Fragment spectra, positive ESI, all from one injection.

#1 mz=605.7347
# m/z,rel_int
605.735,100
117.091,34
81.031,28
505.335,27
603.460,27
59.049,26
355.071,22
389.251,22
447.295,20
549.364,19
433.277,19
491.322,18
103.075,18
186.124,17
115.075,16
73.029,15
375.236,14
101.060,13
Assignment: Low-mass fragments fit 117.091 C6H13O2+, 103.075 C5H11O2+, 101.060 C5H9O2+, 73.029 C3H5O2+, 59.049 C3H7O+. Retention 35.9 min.

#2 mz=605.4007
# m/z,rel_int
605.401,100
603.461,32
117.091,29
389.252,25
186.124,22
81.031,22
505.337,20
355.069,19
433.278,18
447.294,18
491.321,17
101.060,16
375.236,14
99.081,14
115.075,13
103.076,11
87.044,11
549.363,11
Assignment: Low-mass fragments fit 117.091 C6H13O2+, 115.075 C6H11O2+, 101.060 C5H9O2+, 99.081 C6H11O+, 87.044 C4H7O2+. Retention 36.0 min.

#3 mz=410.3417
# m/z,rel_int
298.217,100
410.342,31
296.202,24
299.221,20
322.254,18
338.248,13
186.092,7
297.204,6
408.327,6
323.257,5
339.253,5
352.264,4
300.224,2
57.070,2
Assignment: Best ion formula, uncertain: C28H44NO+. Retention 36.0 min.
Annotated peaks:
  410.342 C28H44NO+ (precursor)
  338.248 C23H32NO+ loss of C5H12
  322.254 C23H32N+ loss of C5H12O
  298.217 C20H28NO+ loss of C8H16
  296.202 C20H26NO+ loss of C8H18
  186.092 C12H12NO+

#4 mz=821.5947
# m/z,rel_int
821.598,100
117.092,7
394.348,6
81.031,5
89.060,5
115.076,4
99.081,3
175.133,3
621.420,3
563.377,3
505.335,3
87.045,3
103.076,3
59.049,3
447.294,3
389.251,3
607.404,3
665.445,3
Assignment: Low-mass fragments fit 117.092 C6H13O2+, 115.076 C6H11O2+, 103.076 C5H11O2+, 99.081 C6H11O+, 89.060 C4H9O2+, 87.045 C4H7O2+, 59.049 C3H7O+. Possible markers: 89.060 (polyethylene glycol unit). Retention 36.0 min.

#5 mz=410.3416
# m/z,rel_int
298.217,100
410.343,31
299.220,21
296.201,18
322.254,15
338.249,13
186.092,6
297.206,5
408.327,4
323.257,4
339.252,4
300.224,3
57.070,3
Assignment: Best ion formula, uncertain: C28H44NO+. Retention 36.0 min.
Annotated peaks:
  410.343 C28H44NO+ (precursor)
  338.249 C23H32NO+ loss of C5H12
  322.254 C23H32N+ loss of C5H12O
  298.217 C20H28NO+ loss of C8H16
  296.201 C20H26NO+ loss of C8H18
  186.092 C12H12NO+

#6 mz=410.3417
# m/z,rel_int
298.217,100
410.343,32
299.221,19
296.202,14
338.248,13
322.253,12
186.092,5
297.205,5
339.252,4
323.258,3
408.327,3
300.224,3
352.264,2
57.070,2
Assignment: Best ion formula, uncertain: C28H44NO+. Retention 36.1 min.
Annotated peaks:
  410.343 C28H44NO+ (precursor)
  338.248 C23H32NO+ loss of C5H12
  322.253 C23H32N+ loss of C5H12O
  298.217 C20H28NO+ loss of C8H16
  296.202 C20H26NO+ loss of C8H18
  186.092 C12H12NO+

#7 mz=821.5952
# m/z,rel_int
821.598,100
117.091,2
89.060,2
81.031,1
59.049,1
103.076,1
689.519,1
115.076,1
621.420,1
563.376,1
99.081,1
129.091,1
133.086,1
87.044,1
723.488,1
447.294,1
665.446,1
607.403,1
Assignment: Best ion formula, uncertain: C42H86NaO13+. Retention 36.2 min.
Candidates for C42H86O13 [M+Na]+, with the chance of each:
  CCCCCCCCCCCCOCC(C)OCC(C)OCC(C)OCC(C)OCC(C)OCC(C)OCCOCCOCCOCCOCCOCCO (0.16)
  CCCCCCCCCCCCCCCCCCOCCOCCOCCOCCOCCOCCOCCOCCOCCOCCOCCOCCO (0.05)
  something else (0.79)
Annotated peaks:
  821.598 C42H86NaO13+ (precursor)
  723.488 C35H72NaO13+ loss of C7H14
  689.519 C36H74NaO10+ loss of C6H12O3
  665.446 C32H66NaO12+ loss of C10H20O
  621.420 C30H62NaO11+
  607.403 C29H60NaO11+
  563.376 C27H56NaO10+
  447.294 C21H44NaO8+
  133.086 C6H13O3+
  129.091 C7H13O2+
  117.091 C6H13O2+
  115.076 C6H11O2+
  103.076 C5H11O2+
  99.081 C6H11O+
  89.060 C4H9O2+
  87.044 C4H7O2+
  81.031 C3H6NaO+
  59.049 C3H7O+

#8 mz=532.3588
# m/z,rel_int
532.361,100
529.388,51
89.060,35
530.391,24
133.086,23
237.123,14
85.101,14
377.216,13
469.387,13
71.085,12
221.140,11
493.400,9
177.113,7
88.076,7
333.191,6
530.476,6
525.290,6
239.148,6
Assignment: Low-mass fragments fit 133.086 C6H13O3+, 89.060 C4H9O2+, 88.076 C4H10NO+, 85.101 C6H13+, 71.085 C5H11+. Possible markers: 133.086 (polyethylene glycol unit), 89.060 (polyethylene glycol unit). Retention 36.4 min.

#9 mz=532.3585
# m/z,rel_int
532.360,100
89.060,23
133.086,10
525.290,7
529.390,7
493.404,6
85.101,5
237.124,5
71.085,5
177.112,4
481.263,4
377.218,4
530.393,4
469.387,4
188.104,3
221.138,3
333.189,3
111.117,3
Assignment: Low-mass fragments fit 133.086 C6H13O3+, 111.117 C8H15+, 89.060 C4H9O2+, 85.101 C6H13+, 71.085 C5H11+. Possible markers: 133.086 (polyethylene glycol unit), 89.060 (polyethylene glycol unit). Retention 36.5 min.

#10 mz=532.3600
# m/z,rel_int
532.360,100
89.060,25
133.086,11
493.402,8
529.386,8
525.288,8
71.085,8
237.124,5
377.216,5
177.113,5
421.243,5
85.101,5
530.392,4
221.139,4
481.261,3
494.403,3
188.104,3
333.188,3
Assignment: Low-mass fragments fit 133.086 C6H13O3+, 89.060 C4H9O2+, 85.101 C6H13+, 71.085 C5H11+. Possible markers: 133.086 (polyethylene glycol unit), 89.060 (polyethylene glycol unit). Retention 36.5 min.

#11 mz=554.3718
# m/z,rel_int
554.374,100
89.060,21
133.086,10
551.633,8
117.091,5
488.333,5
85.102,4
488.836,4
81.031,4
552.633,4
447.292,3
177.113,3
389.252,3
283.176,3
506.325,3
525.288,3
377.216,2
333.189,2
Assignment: Low-mass fragments fit 133.086 C6H13O3+, 117.091 C6H13O2+, 89.060 C4H9O2+, 85.102 C6H13+. Possible markers: 133.086 (polyethylene glycol unit), 89.060 (polyethylene glycol unit). Retention 36.5 min.

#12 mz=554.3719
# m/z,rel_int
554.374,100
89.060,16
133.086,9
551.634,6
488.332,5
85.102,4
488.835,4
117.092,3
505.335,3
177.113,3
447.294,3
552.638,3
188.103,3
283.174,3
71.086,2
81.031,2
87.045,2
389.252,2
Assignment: Low-mass fragments fit 133.086 C6H13O3+, 89.060 C4H9O2+, 87.045 C4H7O2+, 85.102 C6H13+, 71.086 C5H11+. Possible markers: 133.086 (polyethylene glycol unit), 89.060 (polyethylene glycol unit). Retention 36.5 min.

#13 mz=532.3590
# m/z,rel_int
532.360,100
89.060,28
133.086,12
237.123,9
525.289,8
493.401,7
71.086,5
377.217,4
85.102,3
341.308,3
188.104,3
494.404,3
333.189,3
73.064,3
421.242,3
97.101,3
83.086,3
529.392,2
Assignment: Tentative formulas, best first: C26H50N3O8+ (69% of fragment height). Low-mass fragments fit 133.086 C6H13O3+, 97.101 C7H13+, 89.060 C4H9O2+, 85.102 C6H13+, 83.086 C6H11+, 71.086 C5H11+. Possible markers: 133.086 (polyethylene glycol unit), 89.060 (polyethylene glycol unit). Retention 36.5 min.

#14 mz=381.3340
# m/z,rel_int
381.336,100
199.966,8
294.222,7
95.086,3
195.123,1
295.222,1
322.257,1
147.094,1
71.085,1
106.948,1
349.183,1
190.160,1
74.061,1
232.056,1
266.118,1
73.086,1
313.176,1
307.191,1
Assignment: Low-mass fragments fit 95.086 C7H11+. Retention 36.5 min.

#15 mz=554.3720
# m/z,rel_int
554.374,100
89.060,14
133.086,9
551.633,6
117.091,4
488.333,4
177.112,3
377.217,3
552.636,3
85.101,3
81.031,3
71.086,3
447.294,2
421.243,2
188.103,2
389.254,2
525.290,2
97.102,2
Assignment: Low-mass fragments fit 133.086 C6H13O3+, 117.091 C6H13O2+, 89.060 C4H9O2+, 85.101 C6H13+, 71.086 C5H11+. Possible markers: 133.086 (polyethylene glycol unit), 89.060 (polyethylene glycol unit). Retention 36.6 min.

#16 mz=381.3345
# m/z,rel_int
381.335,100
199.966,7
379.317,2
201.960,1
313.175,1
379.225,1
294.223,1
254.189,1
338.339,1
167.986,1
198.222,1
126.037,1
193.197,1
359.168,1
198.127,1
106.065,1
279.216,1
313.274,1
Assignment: Losses from the precursor: C5H8 to 313.274. Low-mass fragments fit 106.065 C7H8N+. Retention 36.6 min.

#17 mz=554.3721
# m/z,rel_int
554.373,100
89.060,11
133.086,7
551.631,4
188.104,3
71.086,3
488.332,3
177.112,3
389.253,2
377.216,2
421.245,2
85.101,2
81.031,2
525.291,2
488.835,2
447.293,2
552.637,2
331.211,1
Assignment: Low-mass fragments fit 133.086 C6H13O3+, 89.060 C4H9O2+, 85.101 C6H13+, 71.086 C5H11+. Possible markers: 133.086 (polyethylene glycol unit), 89.060 (polyethylene glycol unit). Retention 36.6 min.

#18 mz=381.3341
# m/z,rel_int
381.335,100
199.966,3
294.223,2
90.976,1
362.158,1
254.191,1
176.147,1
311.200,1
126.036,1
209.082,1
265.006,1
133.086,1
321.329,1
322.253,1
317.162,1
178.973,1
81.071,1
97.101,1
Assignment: Low-mass fragments fit 133.086 C6H13O3+. Possible markers: 133.086 (polyethylene glycol unit). Retention 36.6 min.

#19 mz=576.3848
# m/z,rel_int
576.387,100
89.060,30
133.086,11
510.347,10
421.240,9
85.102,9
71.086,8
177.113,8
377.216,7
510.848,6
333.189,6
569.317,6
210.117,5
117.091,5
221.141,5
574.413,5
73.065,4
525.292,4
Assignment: Low-mass fragments fit 133.086 C6H13O3+, 117.091 C6H13O2+, 89.060 C4H9O2+, 73.065 C4H9O+, 71.086 C5H11+. Possible markers: 133.086 (polyethylene glycol unit), 89.060 (polyethylene glycol unit). Retention 36.7 min.

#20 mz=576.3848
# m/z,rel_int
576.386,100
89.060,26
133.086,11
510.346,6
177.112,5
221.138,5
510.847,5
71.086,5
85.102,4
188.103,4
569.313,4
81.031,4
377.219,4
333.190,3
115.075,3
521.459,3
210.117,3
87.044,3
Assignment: Tentative formulas, best first: C28H54N3O9+ (64% of fragment height). Low-mass fragments fit 133.086 C6H13O3+, 89.060 C4H9O2+, 87.044 C4H7O2+, 85.102 C6H13+, 71.086 C5H11+. Possible markers: 133.086 (polyethylene glycol unit), 89.060 (polyethylene glycol unit). Retention 36.7 min.

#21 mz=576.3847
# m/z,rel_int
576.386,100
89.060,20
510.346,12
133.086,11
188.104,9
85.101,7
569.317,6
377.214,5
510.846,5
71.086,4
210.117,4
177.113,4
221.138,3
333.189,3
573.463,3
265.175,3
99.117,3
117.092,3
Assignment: Low-mass fragments fit 133.086 C6H13O3+, 99.117 C7H15+, 89.060 C4H9O2+, 85.101 C6H13+, 71.086 C5H11+. Possible markers: 133.086 (polyethylene glycol unit), 89.060 (polyethylene glycol unit). Retention 36.7 min.

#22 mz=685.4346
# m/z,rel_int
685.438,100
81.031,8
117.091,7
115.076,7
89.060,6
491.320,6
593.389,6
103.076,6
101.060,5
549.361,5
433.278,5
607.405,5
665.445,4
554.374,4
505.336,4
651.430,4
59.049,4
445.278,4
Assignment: Low-mass fragments fit 117.091 C6H13O2+, 115.076 C6H11O2+, 103.076 C5H11O2+, 101.060 C5H9O2+, 89.060 C4H9O2+, 59.049 C3H7O+. Possible markers: 89.060 (polyethylene glycol unit). Retention 36.7 min.

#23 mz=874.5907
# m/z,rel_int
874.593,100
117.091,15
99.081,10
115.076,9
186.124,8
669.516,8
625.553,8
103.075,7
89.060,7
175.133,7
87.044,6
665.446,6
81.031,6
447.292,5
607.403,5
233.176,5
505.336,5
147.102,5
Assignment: Low-mass fragments fit 147.102 C7H15O3+, 117.091 C6H13O2+, 115.076 C6H11O2+, 103.075 C5H11O2+, 99.081 C6H11O+, 89.060 C4H9O2+, 87.044 C4H7O2+. Possible markers: 89.060 (polyethylene glycol unit). Retention 36.8 min.

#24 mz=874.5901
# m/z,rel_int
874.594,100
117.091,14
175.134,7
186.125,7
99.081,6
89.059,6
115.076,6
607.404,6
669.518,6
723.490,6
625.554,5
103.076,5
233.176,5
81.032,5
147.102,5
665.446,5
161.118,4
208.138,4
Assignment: Low-mass fragments fit 161.118 C8H17O3+, 147.102 C7H15O3+, 117.091 C6H13O2+, 115.076 C6H11O2+, 103.076 C5H11O2+, 99.081 C6H11O+, 89.059 C4H9O2+. Possible markers: 89.059 (polyethylene glycol unit). Retention 36.8 min.

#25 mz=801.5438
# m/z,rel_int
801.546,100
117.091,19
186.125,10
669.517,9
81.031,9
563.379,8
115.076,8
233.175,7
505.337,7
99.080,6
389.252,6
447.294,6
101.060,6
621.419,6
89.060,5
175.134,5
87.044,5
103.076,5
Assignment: Low-mass fragments fit 117.091 C6H13O2+, 115.076 C6H11O2+, 103.076 C5H11O2+, 101.060 C5H9O2+, 99.080 C6H11O+, 89.060 C4H9O2+, 87.044 C4H7O2+. Possible markers: 89.060 (polyethylene glycol unit). Retention 36.8 min.

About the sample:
Source: Streptomyces
Acquired on: maXis
Preparation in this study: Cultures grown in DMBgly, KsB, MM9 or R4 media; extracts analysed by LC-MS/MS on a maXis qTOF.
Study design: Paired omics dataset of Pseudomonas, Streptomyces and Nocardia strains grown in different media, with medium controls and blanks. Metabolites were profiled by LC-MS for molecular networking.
Run details: strain: SW4; medium: R4
Project: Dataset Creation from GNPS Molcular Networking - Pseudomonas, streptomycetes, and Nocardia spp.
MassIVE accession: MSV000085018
